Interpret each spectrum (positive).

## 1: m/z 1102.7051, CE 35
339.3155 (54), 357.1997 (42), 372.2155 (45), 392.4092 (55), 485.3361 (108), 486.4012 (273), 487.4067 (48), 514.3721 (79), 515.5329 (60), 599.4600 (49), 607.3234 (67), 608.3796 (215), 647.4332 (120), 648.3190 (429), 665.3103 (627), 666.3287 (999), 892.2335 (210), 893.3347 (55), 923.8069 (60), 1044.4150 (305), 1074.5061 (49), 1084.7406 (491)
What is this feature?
Tentatively Aureobasidin A, CCC(C)C1NC(=O)C2CCCN2C(=O)C(Cc2ccccc2)N(C)C(=O)C(Cc2ccccc2)NC(=O)C(C(C)C)N(C)C(=O)C(C(C)CC)OC(=O)C(C(C)(C)O)N(C)C(=O)C(CC(C)C)NC(=O)C(C(C)C)N(C)C1=O or a related isomer (C60H92N8O11, [M+H]+). The selected precursor is its M+1 isotope peak. Retention 16 s.

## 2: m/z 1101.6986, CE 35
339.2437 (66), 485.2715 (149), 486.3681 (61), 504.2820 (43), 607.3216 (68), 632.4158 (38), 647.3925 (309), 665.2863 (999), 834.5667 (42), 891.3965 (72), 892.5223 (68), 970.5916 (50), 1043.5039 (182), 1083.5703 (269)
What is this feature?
Tentatively Aureobasidin A, CCC(C)C1NC(=O)C2CCCN2C(=O)C(Cc2ccccc2)N(C)C(=O)C(Cc2ccccc2)NC(=O)C(C(C)C)N(C)C(=O)C(C(C)CC)OC(=O)C(C(C)(C)O)N(C)C(=O)C(CC(C)C)NC(=O)C(C(C)C)N(C)C1=O or a related isomer (C60H92N8O11, [M+H]+). Retention 189 s.
Peaks: 892.5223 = C47H70N7O10+
Possible structures for C60H92N8O11 [M+H]+ (probability): Aureobasidin A, CCC(C)C1NC(=O)C2CCCN2C(=O)C(Cc2ccccc2)N(C)C(=O)C(Cc2ccccc2)NC(=O)C(C(C)C)N(C)C(=O)C(C(C)CC)OC(=O)C(C(C)(C)O)N(C)C(=O)C(CC(C)C)NC(=O)C(C(C)C)N(C)C1=O: 61%; other: 39%

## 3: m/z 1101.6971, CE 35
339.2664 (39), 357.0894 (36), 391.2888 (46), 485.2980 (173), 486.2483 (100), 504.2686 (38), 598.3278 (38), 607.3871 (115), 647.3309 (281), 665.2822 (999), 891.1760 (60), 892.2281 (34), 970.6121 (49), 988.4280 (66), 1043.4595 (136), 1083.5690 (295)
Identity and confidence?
Tentatively Aureobasidin A, CCC(C)C1NC(=O)C2CCCN2C(=O)C(Cc2ccccc2)N(C)C(=O)C(Cc2ccccc2)NC(=O)C(C(C)C)N(C)C(=O)C(C(C)CC)OC(=O)C(C(C)(C)O)N(C)C(=O)C(CC(C)C)NC(=O)C(C(C)C)N(C)C1=O or a related isomer (C60H92N8O11, [M+H]+). This scan alone may not settle the call. Retention 132 s.
Peaks: 665.2822 = C34H41N4O10+
Possible structures for C60H92N8O11 [M+H]+ (probability): Aureobasidin A, CCC(C)C1NC(=O)C2CCCN2C(=O)C(Cc2ccccc2)N(C)C(=O)C(Cc2ccccc2)NC(=O)C(C(C)C)N(C)C(=O)C(C(C)CC)OC(=O)C(C(C)(C)O)N(C)C(=O)C(CC(C)C)NC(=O)C(C(C)C)N(C)C1=O: 53%; CCC(C)C1OC(=O)C(C(C)(C)O)N(C)C(=O)C(CC(C)C)NC(=O)C(C(C)C)N(C)C(=O)C(CC(C)C)NC(=O)C2CCCN2C(=O)C(Cc2ccccc2)N(C)C(=O)C(Cc2ccccc2)NC(=O)C(C(C)C)N(C)C1=O: 10%; CCC(C)C1NC(=O)C2CCCN2C(=O)C(Cc2ccccc2)N(C)C(=O)C(Cc2ccccc2)NC(=O)C(C(C)C)N(C)C(=O)C(C(C)CC)OC(=O)C(C(O)CC)N(C)C(=O)C(CC(C)C)NC(=O)C(C(C)C)N(C)C1=O: 4%; CCC(C)C1N=C(O)C2CCCN2C(=O)C(C(O)c2ccccc2)N(C)C(=O)C(Cc2ccccc2)N=C(O)C(C(C)C)N(C)C(=O)C(C(C)CC)OC(=O)C(C(C)C)N(C)C(=O)C(CC(C)C)N=C(O)C(C(C)C)N(C)C1=O: 3%; other: 30%

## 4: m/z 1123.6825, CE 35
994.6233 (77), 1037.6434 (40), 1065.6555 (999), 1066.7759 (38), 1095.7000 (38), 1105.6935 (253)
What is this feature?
Tentatively Aureobasidin A, CCC(C)C1NC(=O)C2CCCN2C(=O)C(Cc2ccccc2)N(C)C(=O)C(Cc2ccccc2)NC(=O)C(C(C)C)N(C)C(=O)C(C(C)CC)OC(=O)C(C(C)(C)O)N(C)C(=O)C(CC(C)C)NC(=O)C(C(C)C)N(C)C1=O or a related isomer (C60H92N8O11, [M+Na]+). This ion alone may not settle the call. Retention 262 s.

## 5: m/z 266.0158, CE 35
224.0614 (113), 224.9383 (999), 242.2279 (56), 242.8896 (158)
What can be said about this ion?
Likely inorganic or metal-containing ion. Retention 306 s.

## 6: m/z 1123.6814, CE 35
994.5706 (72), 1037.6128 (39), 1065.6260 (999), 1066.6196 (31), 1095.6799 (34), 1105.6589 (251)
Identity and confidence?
Tentatively Aureobasidin A, CCC(C)C1NC(=O)C2CCCN2C(=O)C(Cc2ccccc2)N(C)C(=O)C(Cc2ccccc2)NC(=O)C(C(C)C)N(C)C(=O)C(C(C)CC)OC(=O)C(C(C)(C)O)N(C)C(=O)C(CC(C)C)NC(=O)C(C(C)C)N(C)C1=O or a related isomer (C60H92N8O11, [M+Na]+). This ion alone may not settle the call. Retention 252 s.
Peaks: 1105.6589 = C60H90N8NaO10+ (loss of H2O)

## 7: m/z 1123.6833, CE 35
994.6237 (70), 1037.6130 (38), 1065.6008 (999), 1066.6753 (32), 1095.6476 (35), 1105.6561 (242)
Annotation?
Tentatively Aureobasidin A, CCC(C)C1NC(=O)C2CCCN2C(=O)C(Cc2ccccc2)N(C)C(=O)C(Cc2ccccc2)NC(=O)C(C(C)C)N(C)C(=O)C(C(C)CC)OC(=O)C(C(C)(C)O)N(C)C(=O)C(CC(C)C)NC(=O)C(C(C)C)N(C)C1=O or a related isomer (C60H92N8O11, [M+Na]+). This ion alone may not settle the call. Retention 265 s.
Peaks: 1065.6008 = C56H82N8NaO11+ (loss of C4H10)

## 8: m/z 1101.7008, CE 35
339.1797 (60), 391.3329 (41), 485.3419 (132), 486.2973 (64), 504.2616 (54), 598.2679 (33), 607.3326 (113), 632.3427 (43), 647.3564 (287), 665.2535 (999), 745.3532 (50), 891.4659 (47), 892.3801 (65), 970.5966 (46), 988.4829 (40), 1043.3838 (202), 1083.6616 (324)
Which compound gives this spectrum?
Tentatively Aureobasidin A, CCC(C)C1NC(=O)C2CCCN2C(=O)C(Cc2ccccc2)N(C)C(=O)C(Cc2ccccc2)NC(=O)C(C(C)C)N(C)C(=O)C(C(C)CC)OC(=O)C(C(C)(C)O)N(C)C(=O)C(CC(C)C)NC(=O)C(C(C)C)N(C)C1=O or a related isomer (C60H92N8O11, [M+H]+). Retention 202 s.
Peaks: 665.2535 = C32H37N6O10+; 891.4659 = C45H63N8O11+
Possible structures for C60H92N8O11 [M+H]+ (probability): Aureobasidin A, CCC(C)C1NC(=O)C2CCCN2C(=O)C(Cc2ccccc2)N(C)C(=O)C(Cc2ccccc2)NC(=O)C(C(C)C)N(C)C(=O)C(C(C)CC)OC(=O)C(C(C)(C)O)N(C)C(=O)C(CC(C)C)NC(=O)C(C(C)C)N(C)C1=O: 57%; other: 43%

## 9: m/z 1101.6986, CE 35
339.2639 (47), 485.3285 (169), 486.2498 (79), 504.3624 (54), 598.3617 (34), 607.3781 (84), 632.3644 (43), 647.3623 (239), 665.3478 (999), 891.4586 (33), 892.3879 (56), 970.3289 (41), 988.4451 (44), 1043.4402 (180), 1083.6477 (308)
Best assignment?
Tentatively Aureobasidin A, CCC(C)C1NC(=O)C2CCCN2C(=O)C(Cc2ccccc2)N(C)C(=O)C(Cc2ccccc2)NC(=O)C(C(C)C)N(C)C(=O)C(C(C)CC)OC(=O)C(C(C)(C)O)N(C)C(=O)C(CC(C)C)NC(=O)C(C(C)C)N(C)C1=O or a related isomer (C60H92N8O11, [M+H]+). Retention 183 s.
Possible structures for C60H92N8O11 [M+H]+ (probability): Aureobasidin A, CCC(C)C1NC(=O)C2CCCN2C(=O)C(Cc2ccccc2)N(C)C(=O)C(Cc2ccccc2)NC(=O)C(C(C)C)N(C)C(=O)C(C(C)CC)OC(=O)C(C(C)(C)O)N(C)C(=O)C(CC(C)C)NC(=O)C(C(C)C)N(C)C1=O: 61%; other: 39%

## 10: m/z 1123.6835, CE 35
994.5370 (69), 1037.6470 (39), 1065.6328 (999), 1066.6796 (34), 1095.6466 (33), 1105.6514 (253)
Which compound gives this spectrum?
Tentatively Aureobasidin A, CCC(C)C1NC(=O)C2CCCN2C(=O)C(Cc2ccccc2)N(C)C(=O)C(Cc2ccccc2)NC(=O)C(C(C)C)N(C)C(=O)C(C(C)CC)OC(=O)C(C(C)(C)O)N(C)C(=O)C(CC(C)C)NC(=O)C(C(C)C)N(C)C1=O or a related isomer (C60H92N8O11, [M+Na]+). This ion alone may not settle the call. Retention 8 s.

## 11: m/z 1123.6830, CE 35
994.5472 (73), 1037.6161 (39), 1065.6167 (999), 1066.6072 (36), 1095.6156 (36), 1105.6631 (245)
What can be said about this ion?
Tentatively Aureobasidin A, CCC(C)C1NC(=O)C2CCCN2C(=O)C(Cc2ccccc2)N(C)C(=O)C(Cc2ccccc2)NC(=O)C(C(C)C)N(C)C(=O)C(C(C)CC)OC(=O)C(C(C)(C)O)N(C)C(=O)C(CC(C)C)NC(=O)C(C(C)C)N(C)C1=O or a related isomer (C60H92N8O11, [M+Na]+). This ion alone may not settle the call. Retention 255 s.
Peaks: 994.5472 = C54H77N5NaO11+; 1065.6167 = C58H86N6NaO11+ (loss of C2H6N2); 1105.6631 = C60H90N8NaO10+ (loss of H2O)

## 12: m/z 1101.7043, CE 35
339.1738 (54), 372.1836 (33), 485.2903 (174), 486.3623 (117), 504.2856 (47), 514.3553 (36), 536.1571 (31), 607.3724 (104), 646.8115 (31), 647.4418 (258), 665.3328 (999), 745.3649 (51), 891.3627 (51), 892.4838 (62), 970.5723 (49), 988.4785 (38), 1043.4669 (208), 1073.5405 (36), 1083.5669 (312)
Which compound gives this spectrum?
Tentatively Aureobasidin A, CCC(C)C1NC(=O)C2CCCN2C(=O)C(Cc2ccccc2)N(C)C(=O)C(Cc2ccccc2)NC(=O)C(C(C)C)N(C)C(=O)C(C(C)CC)OC(=O)C(C(C)(C)O)N(C)C(=O)C(CC(C)C)NC(=O)C(C(C)C)N(C)C1=O or a related isomer (C60H92N8O11, [M+H]+). This scan alone may not settle the call. Retention 140 s.
Peaks: 892.4838 = C46H66N7O11+
Possible structures for C60H92N8O11 [M+H]+ (probability): Aureobasidin A, CCC(C)C1NC(=O)C2CCCN2C(=O)C(Cc2ccccc2)N(C)C(=O)C(Cc2ccccc2)NC(=O)C(C(C)C)N(C)C(=O)C(C(C)CC)OC(=O)C(C(C)(C)O)N(C)C(=O)C(CC(C)C)NC(=O)C(C(C)C)N(C)C1=O: 53%; CCC(C)C1OC(=O)C(C(C)(C)O)N(C)C(=O)C(CC(C)C)NC(=O)C(C(C)C)N(C)C(=O)C(CC(C)C)NC(=O)C2CCCN2C(=O)C(Cc2ccccc2)N(C)C(=O)C(Cc2ccccc2)NC(=O)C(C(C)C)N(C)C1=O: 10%; CCC(C)C1NC(=O)C2CCCN2C(=O)C(Cc2ccccc2)N(C)C(=O)C(Cc2ccccc2)NC(=O)C(C(C)C)N(C)C(=O)C(C(C)CC)OC(=O)C(C(O)CC)N(C)C(=O)C(CC(C)C)NC(=O)C(C(C)C)N(C)C1=O: 4%; CCC(C)C1N=C(O)C2CCCN2C(=O)C(C(O)c2ccccc2)N(C)C(=O)C(Cc2ccccc2)N=C(O)C(C(C)C)N(C)C(=O)C(C(C)CC)OC(=O)C(C(C)C)N(C)C(=O)C(CC(C)C)N=C(O)C(C(C)C)N(C)C1=O: 3%; other: 30%

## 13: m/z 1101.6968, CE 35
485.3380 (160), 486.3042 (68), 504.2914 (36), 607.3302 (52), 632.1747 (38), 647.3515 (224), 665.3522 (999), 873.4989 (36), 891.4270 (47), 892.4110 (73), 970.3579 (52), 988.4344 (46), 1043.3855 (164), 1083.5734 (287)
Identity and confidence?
Tentatively Aureobasidin A, CCC(C)C1NC(=O)C2CCCN2C(=O)C(Cc2ccccc2)N(C)C(=O)C(Cc2ccccc2)NC(=O)C(C(C)C)N(C)C(=O)C(C(C)CC)OC(=O)C(C(C)(C)O)N(C)C(=O)C(CC(C)C)NC(=O)C(C(C)C)N(C)C1=O or a related isomer (C60H92N8O11, [M+H]+). This scan alone may not settle the call. Retention 130 s.
Possible structures for C60H92N8O11 [M+H]+ (probability): Aureobasidin A, CCC(C)C1NC(=O)C2CCCN2C(=O)C(Cc2ccccc2)N(C)C(=O)C(Cc2ccccc2)NC(=O)C(C(C)C)N(C)C(=O)C(C(C)CC)OC(=O)C(C(C)(C)O)N(C)C(=O)C(CC(C)C)NC(=O)C(C(C)C)N(C)C1=O: 53%; CCC(C)C1OC(=O)C(C(C)(C)O)N(C)C(=O)C(CC(C)C)NC(=O)C(C(C)C)N(C)C(=O)C(CC(C)C)NC(=O)C2CCCN2C(=O)C(Cc2ccccc2)N(C)C(=O)C(Cc2ccccc2)NC(=O)C(C(C)C)N(C)C1=O: 10%; CCC(C)C1NC(=O)C2CCCN2C(=O)C(Cc2ccccc2)N(C)C(=O)C(Cc2ccccc2)NC(=O)C(C(C)C)N(C)C(=O)C(C(C)CC)OC(=O)C(C(O)CC)N(C)C(=O)C(CC(C)C)NC(=O)C(C(C)C)N(C)C1=O: 4%; CCC(C)C1N=C(O)C2CCCN2C(=O)C(C(O)c2ccccc2)N(C)C(=O)C(Cc2ccccc2)N=C(O)C(C(C)C)N(C)C(=O)C(C(C)CC)OC(=O)C(C(C)C)N(C)C(=O)C(CC(C)C)N=C(O)C(C(C)C)N(C)C1=O: 3%; other: 30%

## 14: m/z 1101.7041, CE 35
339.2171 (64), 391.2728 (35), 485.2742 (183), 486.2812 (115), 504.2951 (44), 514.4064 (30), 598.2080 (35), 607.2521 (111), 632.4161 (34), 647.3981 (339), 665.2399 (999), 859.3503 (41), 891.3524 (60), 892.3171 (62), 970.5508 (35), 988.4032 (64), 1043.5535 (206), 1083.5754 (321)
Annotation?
Tentatively Aureobasidin A, CCC(C)C1NC(=O)C2CCCN2C(=O)C(Cc2ccccc2)N(C)C(=O)C(Cc2ccccc2)NC(=O)C(C(C)C)N(C)C(=O)C(C(C)CC)OC(=O)C(C(C)(C)O)N(C)C(=O)C(CC(C)C)NC(=O)C(C(C)C)N(C)C1=O or a related isomer (C60H92N8O11, [M+H]+). This scan alone may not settle the call. Retention 186 s.
Peaks: 665.2399 = C33H37N4O11+
Possible structures for C60H92N8O11 [M+H]+ (probability): Aureobasidin A, CCC(C)C1NC(=O)C2CCCN2C(=O)C(Cc2ccccc2)N(C)C(=O)C(Cc2ccccc2)NC(=O)C(C(C)C)N(C)C(=O)C(C(C)CC)OC(=O)C(C(C)(C)O)N(C)C(=O)C(CC(C)C)NC(=O)C(C(C)C)N(C)C1=O: 53%; CCC(C)C1OC(=O)C(C(C)(C)O)N(C)C(=O)C(CC(C)C)NC(=O)C(C(C)C)N(C)C(=O)C(CC(C)C)NC(=O)C2CCCN2C(=O)C(Cc2ccccc2)N(C)C(=O)C(Cc2ccccc2)NC(=O)C(C(C)C)N(C)C1=O: 8%; CCC(C)C1NC(=O)C2CCCN2C(=O)C(Cc2ccccc2)N(C)C(=O)C(Cc2ccccc2)NC(=O)C(C(C)C)N(C)C(=O)C(C(C)CC)OC(=O)C(C(O)CC)N(C)C(=O)C(CC(C)C)NC(=O)C(C(C)C)N(C)C1=O: 5%; CCC(C)C1N=C(O)C2CCCN2C(=O)C(C(O)c2ccccc2)N(C)C(=O)C(Cc2ccccc2)N=C(O)C(C(C)C)N(C)C(=O)C(C(C)CC)OC(=O)C(C(C)C)N(C)C(=O)C(CC(C)C)N=C(O)C(C(C)C)N(C)C1=O: 4%; other: 30%

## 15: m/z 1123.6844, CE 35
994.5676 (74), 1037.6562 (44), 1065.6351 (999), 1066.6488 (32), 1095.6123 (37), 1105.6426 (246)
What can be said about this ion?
Best ion formula, uncertain: C60H92N8NaO11+. Retention 185 s.
Possible structures for C60H92N8O11 [M+Na]+ (probability): Aureobasidin A, CCC(C)C1NC(=O)C2CCCN2C(=O)C(Cc2ccccc2)N(C)C(=O)C(Cc2ccccc2)NC(=O)C(C(C)C)N(C)C(=O)C(C(C)CC)OC(=O)C(C(C)(C)O)N(C)C(=O)C(CC(C)C)NC(=O)C(C(C)C)N(C)C1=O: 30%; other: 70%

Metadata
Source given for the study: Eucalyptus camaldulensis
Acquired on: LTQ-FT (Thermo Fisher Scientific)
Sample metadata: tissue: leaf; organism: Eucalyptus camaldulensis; isolate: KDRI2022_SE32_EC0001
Project: Eucalyptus camaldulensis leaf metabolite analysis
Accession: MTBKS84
